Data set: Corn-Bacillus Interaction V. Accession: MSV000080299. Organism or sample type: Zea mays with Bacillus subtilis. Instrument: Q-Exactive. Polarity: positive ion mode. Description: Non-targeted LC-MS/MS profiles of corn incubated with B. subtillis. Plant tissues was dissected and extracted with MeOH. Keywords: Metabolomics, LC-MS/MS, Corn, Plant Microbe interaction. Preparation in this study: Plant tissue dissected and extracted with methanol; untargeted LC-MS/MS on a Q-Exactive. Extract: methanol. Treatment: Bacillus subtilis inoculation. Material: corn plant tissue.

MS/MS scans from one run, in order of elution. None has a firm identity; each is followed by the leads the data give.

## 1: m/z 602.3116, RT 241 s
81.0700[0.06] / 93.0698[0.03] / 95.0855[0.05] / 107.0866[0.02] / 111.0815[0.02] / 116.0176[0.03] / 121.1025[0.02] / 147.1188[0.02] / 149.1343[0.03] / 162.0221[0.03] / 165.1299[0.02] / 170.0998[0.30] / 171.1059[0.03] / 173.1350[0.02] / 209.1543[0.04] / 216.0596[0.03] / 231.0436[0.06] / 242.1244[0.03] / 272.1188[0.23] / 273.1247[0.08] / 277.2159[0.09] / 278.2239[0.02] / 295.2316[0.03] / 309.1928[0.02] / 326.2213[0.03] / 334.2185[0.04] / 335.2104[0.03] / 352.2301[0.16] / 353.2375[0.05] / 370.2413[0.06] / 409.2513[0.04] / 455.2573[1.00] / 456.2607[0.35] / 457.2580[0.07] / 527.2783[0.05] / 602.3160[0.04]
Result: Ion formula probably C28H48N3O9S+. This ion alone may not settle the call. (p = 0.70).
Peaks:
  602.3160 precursor
  527.2783 C26H43N2O7S+ loss of C2H5NO2
  455.2573 C23H39N2O5S+
  353.2375 C17H37O5S+
  352.2301 C20H34NO2S+
  277.2159 C18H29O2+
  272.1188 C18H14N3+
  170.0998 C9H16NS+
  95.0855 C7H11+
  81.0700 C6H9+

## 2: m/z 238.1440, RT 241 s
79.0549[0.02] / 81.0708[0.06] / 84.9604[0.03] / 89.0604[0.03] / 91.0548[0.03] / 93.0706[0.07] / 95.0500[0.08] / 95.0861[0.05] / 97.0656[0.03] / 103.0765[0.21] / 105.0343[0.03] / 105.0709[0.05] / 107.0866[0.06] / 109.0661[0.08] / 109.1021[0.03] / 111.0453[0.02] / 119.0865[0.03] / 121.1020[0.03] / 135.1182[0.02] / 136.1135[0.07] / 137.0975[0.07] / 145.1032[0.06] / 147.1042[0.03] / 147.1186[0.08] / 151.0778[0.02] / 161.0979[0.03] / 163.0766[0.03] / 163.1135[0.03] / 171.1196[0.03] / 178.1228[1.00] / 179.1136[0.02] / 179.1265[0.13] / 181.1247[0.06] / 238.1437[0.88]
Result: Ion formula C13H20NO3+; adduct and structure open. This scan alone may not settle the call. (p = 0.98).
Peaks:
  238.1437 precursor
  178.1228 C11H16NO+ loss of C2H4O2
  107.0866 C8H11+
  105.0709 C8H9+
  95.0861 C7H11+
  95.0500 C6H7O+
  93.0706 C7H9+
  81.0708 C6H9+

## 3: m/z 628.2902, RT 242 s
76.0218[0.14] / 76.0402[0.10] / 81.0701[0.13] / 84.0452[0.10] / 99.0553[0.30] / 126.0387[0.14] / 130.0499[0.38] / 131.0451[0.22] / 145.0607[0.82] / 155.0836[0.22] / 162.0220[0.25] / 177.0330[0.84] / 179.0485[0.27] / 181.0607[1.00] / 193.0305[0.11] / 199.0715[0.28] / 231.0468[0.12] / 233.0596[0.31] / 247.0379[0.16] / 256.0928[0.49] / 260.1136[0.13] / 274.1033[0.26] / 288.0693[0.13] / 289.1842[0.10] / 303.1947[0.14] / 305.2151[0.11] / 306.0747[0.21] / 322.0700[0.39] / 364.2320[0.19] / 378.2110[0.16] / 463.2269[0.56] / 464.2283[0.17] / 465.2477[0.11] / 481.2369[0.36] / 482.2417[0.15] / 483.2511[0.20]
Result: Fragments with one fitting formula: 145.0607 C5H9N2O3+, 130.0499 C5H8NO3+, 99.0553 C4H7N2O+, 84.0452 C4H6NO+, 81.0701 C6H9+, 76.0402 C2H6NO2+.

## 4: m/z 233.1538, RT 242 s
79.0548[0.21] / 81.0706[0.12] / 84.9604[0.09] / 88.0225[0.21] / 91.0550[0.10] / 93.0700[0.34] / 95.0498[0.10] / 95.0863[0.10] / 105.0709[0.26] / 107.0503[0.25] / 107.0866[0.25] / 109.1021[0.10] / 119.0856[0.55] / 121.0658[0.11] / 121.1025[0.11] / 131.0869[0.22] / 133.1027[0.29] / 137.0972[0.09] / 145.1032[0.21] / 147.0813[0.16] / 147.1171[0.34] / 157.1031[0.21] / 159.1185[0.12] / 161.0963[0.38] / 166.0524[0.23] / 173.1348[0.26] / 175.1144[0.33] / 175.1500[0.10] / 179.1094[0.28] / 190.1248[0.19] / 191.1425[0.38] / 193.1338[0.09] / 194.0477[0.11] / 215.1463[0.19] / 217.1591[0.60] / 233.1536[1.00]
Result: Ion formula C15H21O2+; adduct and structure open.

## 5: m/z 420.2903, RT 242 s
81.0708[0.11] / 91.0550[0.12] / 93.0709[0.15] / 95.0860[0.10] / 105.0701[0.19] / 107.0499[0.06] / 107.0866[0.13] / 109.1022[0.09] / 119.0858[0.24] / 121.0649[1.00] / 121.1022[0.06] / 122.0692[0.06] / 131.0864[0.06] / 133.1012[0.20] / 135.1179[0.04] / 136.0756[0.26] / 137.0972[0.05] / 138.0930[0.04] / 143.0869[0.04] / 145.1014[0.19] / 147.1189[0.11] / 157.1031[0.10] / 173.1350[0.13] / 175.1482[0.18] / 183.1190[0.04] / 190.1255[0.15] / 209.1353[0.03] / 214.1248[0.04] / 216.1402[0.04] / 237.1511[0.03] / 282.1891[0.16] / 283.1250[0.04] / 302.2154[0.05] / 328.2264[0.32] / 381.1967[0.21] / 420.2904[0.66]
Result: Ion C28H38NO2+, likely [M+H]+ of C28H37NO2; structure open. (p = 0.84).
Peaks:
  420.2904 precursor
  328.2264 C21H30NO2+ loss of C7H8
  175.1482 C13H19+
  145.1014 C11H13+
  136.0756 C8H10NO+
  131.0864 C10H11+
  121.0649 C8H9O+
  119.0858 C9H11+
  109.1022 C8H13+
  107.0866 C8H11+
  107.0499 C7H7O+
  105.0701 C8H9+
  95.0860 C7H11+
  93.0709 C7H9+
  91.0550 C7H7+
  81.0708 C6H9+

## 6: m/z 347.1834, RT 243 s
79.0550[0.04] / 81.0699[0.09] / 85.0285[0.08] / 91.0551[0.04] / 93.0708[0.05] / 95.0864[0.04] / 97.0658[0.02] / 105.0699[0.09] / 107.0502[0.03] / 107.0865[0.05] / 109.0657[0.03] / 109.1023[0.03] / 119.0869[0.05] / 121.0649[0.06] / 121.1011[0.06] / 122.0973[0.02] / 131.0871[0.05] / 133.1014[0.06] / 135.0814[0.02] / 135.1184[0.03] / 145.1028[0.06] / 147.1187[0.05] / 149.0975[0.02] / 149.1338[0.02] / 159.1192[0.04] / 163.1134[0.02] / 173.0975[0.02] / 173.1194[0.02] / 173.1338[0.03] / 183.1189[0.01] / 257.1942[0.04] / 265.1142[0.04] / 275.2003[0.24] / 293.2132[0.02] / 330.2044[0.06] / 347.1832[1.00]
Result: Ion formula probably C20H27O5+. This scan alone may not settle the call. (p = 0.81).
Peaks:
  347.1832 precursor
  275.2003 C18H27O2+ loss of C2O3
  135.0814 C9H11O+
  121.0649 C8H9O+
  109.0657 C7H9O+
  107.0865 C8H11+
  107.0502 C7H7O+
  105.0699 C8H9+
  97.0658 C6H9O+
  95.0864 C7H11+
  93.0708 C7H9+
  91.0551 C7H7+
  85.0285 C4H5O2+
  81.0699 C6H9+
  79.0550 C6H7+

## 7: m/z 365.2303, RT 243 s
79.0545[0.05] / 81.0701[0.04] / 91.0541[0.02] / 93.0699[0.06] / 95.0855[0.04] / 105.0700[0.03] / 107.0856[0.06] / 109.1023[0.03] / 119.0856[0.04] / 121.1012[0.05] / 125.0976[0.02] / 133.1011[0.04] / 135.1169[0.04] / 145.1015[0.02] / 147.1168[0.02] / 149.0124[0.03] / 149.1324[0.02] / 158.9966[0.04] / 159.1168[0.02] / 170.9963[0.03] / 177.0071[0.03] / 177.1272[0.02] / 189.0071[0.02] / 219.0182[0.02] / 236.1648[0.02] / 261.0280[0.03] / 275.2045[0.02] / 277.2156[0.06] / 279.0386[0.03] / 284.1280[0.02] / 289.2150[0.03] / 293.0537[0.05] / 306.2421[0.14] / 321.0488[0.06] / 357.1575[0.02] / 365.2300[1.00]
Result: Ion formula probably C21H33O5+. This scan alone may not settle the call.

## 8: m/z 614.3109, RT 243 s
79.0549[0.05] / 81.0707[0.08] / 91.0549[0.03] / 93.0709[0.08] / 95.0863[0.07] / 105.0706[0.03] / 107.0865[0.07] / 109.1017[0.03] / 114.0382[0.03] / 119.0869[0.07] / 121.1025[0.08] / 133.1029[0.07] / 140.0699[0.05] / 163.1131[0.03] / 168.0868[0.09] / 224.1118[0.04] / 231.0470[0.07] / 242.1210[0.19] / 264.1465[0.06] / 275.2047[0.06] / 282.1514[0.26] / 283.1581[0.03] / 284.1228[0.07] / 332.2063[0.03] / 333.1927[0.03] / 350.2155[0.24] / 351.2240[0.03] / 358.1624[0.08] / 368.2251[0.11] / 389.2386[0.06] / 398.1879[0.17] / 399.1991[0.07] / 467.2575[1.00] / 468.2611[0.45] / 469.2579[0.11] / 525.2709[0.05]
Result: Ion C29H48N3O9S+, likely [M+H]+ of C29H47N3O9S; structure open. Likely class: Carboxylic acids and derivatives. This scan alone may not settle the call. (p = 0.75).
Peaks:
  467.2575 C24H39N2O5S+
  398.1879 C19H30N2O5S+•
  368.2251 C20H34NO3S+
  282.1514 C15H24NO2S+
  275.2047 C15H31O2S+
  242.1210 C12H20NO2S+
  168.0868 C5H14NO5+
  140.0699 C7H10NO2+
  107.0865 C8H11+
  95.0863 C7H11+
  93.0709 C7H9+
  81.0707 C6H9+
  79.0549 C6H7+

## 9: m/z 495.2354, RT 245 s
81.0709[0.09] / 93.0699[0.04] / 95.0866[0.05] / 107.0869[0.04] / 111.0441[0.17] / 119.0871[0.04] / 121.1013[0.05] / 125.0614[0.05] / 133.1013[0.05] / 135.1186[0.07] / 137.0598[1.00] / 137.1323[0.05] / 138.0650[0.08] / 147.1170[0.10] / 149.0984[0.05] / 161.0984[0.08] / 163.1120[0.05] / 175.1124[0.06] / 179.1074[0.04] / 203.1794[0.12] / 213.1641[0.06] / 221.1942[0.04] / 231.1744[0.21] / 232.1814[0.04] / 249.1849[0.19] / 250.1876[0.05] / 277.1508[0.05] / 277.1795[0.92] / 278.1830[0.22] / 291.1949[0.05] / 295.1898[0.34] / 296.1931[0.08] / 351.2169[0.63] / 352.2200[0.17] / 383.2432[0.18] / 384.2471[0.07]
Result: Fragments with one fitting formula: 147.1170 C11H15+, 81.0709 C6H9+.

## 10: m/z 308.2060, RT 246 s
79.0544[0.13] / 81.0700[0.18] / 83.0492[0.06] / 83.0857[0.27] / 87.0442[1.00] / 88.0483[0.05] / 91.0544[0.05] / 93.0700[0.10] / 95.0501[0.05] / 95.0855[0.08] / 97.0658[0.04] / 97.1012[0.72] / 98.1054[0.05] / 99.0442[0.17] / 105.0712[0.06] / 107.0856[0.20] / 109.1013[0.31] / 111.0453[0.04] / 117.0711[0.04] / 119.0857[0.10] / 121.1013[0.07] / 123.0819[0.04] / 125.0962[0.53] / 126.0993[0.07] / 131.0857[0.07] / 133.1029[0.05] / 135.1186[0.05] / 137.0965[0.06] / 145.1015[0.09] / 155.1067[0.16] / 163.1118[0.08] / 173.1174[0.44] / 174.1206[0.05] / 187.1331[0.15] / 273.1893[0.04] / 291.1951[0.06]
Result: Formula candidates: C14H30NO6+, score 0.67. Top candidate: [M+NH4]+ of C14H26O6. Assuming C14H30NO6+: fragments: 187.1331 C10H19O3+, 173.1174 C9H17O3+, 163.1118 C11H15O+, 155.1067 C9H15O2+, 145.1015 C11H13+, 137.0965 C9H13O+, 131.0857 C10H11+, 125.0962 C8H13O+, 119.0857 C9H11+, 109.1013 C8H13+, 107.0856 C8H11+, 99.0442 C5H7O2+, 97.1012 C7H13+, 97.0658 C6H9O+, 95.0855 C7H11+, 95.0501 C6H7O+, 93.0700 C7H9+, 91.0544 C7H7+, 87.0442 C4H7O2+, 83.0857 C6H11+, 83.0492 C5H7O+, 81.0700 C6H9+, 79.0544 C6H7+.

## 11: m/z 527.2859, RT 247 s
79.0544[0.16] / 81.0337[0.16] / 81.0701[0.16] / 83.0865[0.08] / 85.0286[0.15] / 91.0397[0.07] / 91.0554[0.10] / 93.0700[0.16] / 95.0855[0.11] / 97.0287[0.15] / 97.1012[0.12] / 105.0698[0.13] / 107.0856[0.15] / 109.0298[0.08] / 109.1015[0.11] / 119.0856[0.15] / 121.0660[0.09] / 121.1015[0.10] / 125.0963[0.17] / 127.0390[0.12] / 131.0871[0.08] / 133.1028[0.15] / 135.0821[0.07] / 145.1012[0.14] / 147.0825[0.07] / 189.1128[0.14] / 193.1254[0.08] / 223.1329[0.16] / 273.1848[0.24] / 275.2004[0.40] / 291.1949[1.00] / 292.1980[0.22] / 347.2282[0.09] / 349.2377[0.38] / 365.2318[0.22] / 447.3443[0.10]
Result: Ion formula probably C27H43O10+. This ion alone may not settle the call. (p = 0.84).
Peaks:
  365.2318 C21H33O5+
  349.2377 C21H33O4+
  291.1949 C18H27O3+
  275.2004 C18H27O2+
  273.1848 C18H25O2+
  223.1329 C13H19O3+
  189.1128 C9H17O4+
  145.1012 C11H13+
  127.0390 C6H7O3+
  125.0963 C8H13O+
  119.0856 C9H11+
  109.1015 C8H13+
  107.0856 C8H11+
  105.0698 C8H9+
  97.1012 C7H13+
  97.0287 C5H5O2+
  95.0855 C7H11+
  93.0700 C7H9+
  91.0397 C3H7O3+
  85.0286 C4H5O2+
  83.0865 C6H11+
  81.0701 C6H9+
  81.0337 C5H5O+
  79.0544 C6H7+

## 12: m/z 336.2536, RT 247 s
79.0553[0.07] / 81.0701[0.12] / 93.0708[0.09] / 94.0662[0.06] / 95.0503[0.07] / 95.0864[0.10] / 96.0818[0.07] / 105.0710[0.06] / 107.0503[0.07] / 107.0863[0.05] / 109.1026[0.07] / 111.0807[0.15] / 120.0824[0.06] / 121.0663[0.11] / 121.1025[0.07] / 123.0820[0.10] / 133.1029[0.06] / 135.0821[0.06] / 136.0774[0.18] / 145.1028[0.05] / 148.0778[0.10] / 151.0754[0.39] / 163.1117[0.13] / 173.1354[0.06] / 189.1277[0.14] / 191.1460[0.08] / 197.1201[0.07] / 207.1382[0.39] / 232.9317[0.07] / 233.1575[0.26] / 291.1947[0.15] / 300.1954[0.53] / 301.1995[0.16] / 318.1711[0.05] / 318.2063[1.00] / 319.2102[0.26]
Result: Ion C20H34NO3+, likely [M+NH4]+ of C20H30O3; structure open. Much of the strong signal is not assigned to this ion.

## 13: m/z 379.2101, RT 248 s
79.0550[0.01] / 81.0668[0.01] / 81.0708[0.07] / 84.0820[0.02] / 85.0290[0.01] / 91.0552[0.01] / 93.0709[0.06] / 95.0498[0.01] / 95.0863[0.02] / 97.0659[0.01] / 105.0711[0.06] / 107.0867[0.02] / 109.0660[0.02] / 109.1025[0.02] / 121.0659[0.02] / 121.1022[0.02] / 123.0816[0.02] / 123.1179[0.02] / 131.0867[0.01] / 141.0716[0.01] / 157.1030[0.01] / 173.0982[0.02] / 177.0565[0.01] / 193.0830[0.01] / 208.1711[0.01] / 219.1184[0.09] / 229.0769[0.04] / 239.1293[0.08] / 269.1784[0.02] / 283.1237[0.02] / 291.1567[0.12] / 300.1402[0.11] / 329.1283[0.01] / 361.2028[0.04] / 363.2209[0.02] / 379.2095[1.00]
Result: Ion formula probably C16H31N2O8+. This spectrum alone may not be enough to confirm it.

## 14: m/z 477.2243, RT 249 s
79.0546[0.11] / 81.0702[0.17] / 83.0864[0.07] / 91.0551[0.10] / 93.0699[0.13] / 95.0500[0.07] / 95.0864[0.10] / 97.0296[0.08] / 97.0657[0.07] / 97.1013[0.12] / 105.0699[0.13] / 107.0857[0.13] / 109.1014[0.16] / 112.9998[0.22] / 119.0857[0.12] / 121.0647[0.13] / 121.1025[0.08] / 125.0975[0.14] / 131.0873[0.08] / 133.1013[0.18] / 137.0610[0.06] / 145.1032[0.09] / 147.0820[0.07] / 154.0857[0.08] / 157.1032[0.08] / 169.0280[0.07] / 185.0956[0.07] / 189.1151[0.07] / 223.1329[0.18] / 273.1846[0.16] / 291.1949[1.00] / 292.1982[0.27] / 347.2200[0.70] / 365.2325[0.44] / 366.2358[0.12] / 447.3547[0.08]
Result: Ion formula probably C24H33N2O8+. This spectrum alone may not be enough to confirm it. (p = 0.63).
Peaks:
  365.2325 C21H33O5+
  347.2200 C21H31O4+
  291.1949 C18H27O3+
  273.1846 C18H25O2+
  223.1329 C13H19O3+
  185.0956 C13H13O+
  154.0857 C8H12NO2+
  121.0647 C8H9O+
  119.0857 C9H11+
  109.1014 C8H13+
  107.0857 C8H11+
  105.0699 C8H9+
  97.1013 C7H13+
  97.0657 C6H9O+
  95.0864 C7H11+
  95.0500 C6H7O+
  93.0699 C7H9+
  91.0551 C7H7+
  83.0864 C6H11+
  81.0702 C6H9+
  79.0546 C6H7+

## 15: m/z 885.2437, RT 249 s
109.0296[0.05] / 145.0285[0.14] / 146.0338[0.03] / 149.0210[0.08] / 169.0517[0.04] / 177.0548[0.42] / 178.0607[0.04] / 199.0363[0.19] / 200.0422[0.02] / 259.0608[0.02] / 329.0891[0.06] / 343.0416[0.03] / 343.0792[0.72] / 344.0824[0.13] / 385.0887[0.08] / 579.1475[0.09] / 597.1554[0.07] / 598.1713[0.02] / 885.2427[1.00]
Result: Tentatively COc1cc(C=CC(=O)OCC2OC(COC(C)=O)(OC3OC(COC(C)=O)C(O)C(OC(C)=O)C3OC(C)=O)C(OC(=O)C=Cc3ccc(O)c(OC)c3)C2O)ccc1O or a related isomer (C40H46O21, [M+Na]+). (p = 0.53).
Candidates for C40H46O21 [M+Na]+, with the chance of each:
  COc1cc(C=CC(=O)OCC2OC(COC(C)=O)(OC3OC(COC(C)=O)C(OC(C)=O)C(O)C3OC(C)=O)C(OC(=O)C=Cc3ccc(O)c(OC)c3)C2O)ccc1O (30%)
  COc1cc(C=CC(=O)OCC2OC(COC(C)=O)(OC3OC(COC(C)=O)C(O)C(OC(C)=O)C3OC(C)=O)C(OC(=O)C=Cc3ccc(O)c(OC)c3)C2O)ccc1O (19%)
  COc1cc(C=CC(=O)OCC2OC(COC(C)=O)(OC3OC(COC(C)=O)C(OC(C)=O)C(OC(C)=O)C3O)C(OC(=O)C=Cc3ccc(O)c(OC)c3)C2O)ccc1O (12%)
  COc1cc(C=CC(=O)OCC2OC(CO)(OC3OC(COC(C)=O)C(OC(C)=O)C(OC(C)=O)C3OC(C)=O)C(OC(=O)C=Cc3ccc(O)c(OC)c3)C2O)ccc1O (6%)
  not listed (33%)
Peaks:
  885.2427 precursor
  597.1554 C28H30NaO13+
  385.0887 C18H18NaO8+
  343.0416 C15H12NaO8+
  199.0363 C10H8NaO3+
  177.0548 C10H9O3+
  149.0210 C6H6NaO3+
  145.0285 C9H5O2+

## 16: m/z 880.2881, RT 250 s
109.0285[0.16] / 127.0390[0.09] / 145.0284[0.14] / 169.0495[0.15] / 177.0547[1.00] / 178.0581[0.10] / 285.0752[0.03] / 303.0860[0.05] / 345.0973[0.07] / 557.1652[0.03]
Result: Tentatively COc1cc(C=CC(=O)OCC2OC(COC(C)=O)(OC3OC(COC(C)=O)C(O)C(OC(C)=O)C3OC(C)=O)C(OC(=O)C=Cc3ccc(O)c(OC)c3)C2O)ccc1O or a related isomer (C40H46O21, [M+NH4]+). Likely class: Carboxylic acids and derivatives. (p = 0.53).
Candidates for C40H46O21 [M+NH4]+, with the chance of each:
  COc1cc(C=CC(=O)OCC2OC(COC(C)=O)(OC3OC(COC(C)=O)C(OC(C)=O)C(O)C3OC(C)=O)C(OC(=O)C=Cc3ccc(O)c(OC)c3)C2O)ccc1O (30%)
  COc1cc(C=CC(=O)OCC2OC(COC(C)=O)(OC3OC(COC(C)=O)C(O)C(OC(C)=O)C3OC(C)=O)C(OC(=O)C=Cc3ccc(O)c(OC)c3)C2O)ccc1O (19%)
  COc1cc(C=CC(=O)OCC2OC(COC(C)=O)(OC3OC(COC(C)=O)C(OC(C)=O)C(OC(C)=O)C3O)C(OC(=O)C=Cc3ccc(O)c(OC)c3)C2O)ccc1O (9%)
  not listed (42%)
Peaks:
  345.0973 C18H17O7+
  303.0860 C16H15O6+
  177.0547 C10H9O3+
  169.0495 C8H9O4+
  145.0284 C9H5O2+
  127.0390 C6H7O3+
  109.0285 C6H5O2+
